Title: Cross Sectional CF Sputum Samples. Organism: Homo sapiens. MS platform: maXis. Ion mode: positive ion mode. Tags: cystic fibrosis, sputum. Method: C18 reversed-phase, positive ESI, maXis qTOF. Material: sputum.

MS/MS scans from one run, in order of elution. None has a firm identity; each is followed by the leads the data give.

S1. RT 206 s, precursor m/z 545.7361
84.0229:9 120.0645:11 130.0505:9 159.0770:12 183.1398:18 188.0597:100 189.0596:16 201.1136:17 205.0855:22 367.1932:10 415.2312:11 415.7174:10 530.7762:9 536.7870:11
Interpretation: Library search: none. No formula scored well.

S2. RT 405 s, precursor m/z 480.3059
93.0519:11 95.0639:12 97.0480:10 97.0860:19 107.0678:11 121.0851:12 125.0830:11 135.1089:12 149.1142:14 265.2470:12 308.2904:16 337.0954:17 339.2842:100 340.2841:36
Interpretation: Ion formula probably C23H47NO7P+.

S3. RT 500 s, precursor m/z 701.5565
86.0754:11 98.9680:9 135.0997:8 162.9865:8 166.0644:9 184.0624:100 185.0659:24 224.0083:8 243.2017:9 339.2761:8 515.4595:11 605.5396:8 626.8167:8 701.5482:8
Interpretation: A weak lead: SM 34:2;O2, C39H77N2O6P, [M+H]+. This scan alone may not settle the call. Confidence 0.52.
Peaks:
- 166.0644 = C12H8N+
- 339.2761 = C16H40N2O3P+
- 515.4595 = C31H64O3P+
- 605.5396 = C34H74N2O4P+

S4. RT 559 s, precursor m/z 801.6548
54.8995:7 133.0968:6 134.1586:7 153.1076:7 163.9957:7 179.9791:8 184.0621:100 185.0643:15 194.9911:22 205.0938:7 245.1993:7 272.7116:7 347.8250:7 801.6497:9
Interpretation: Ion formula probably C46H91NO7P+. The selected precursor is its M+1 isotope peak.

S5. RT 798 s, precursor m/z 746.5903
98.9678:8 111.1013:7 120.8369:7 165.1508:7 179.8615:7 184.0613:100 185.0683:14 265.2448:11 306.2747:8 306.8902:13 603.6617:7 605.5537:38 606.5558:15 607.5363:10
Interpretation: Ion formula probably C45H80NO7+. This scan alone may not settle the call. Confidence 0.72.
Peaks:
- 185.0683 = C8H11NO4+•
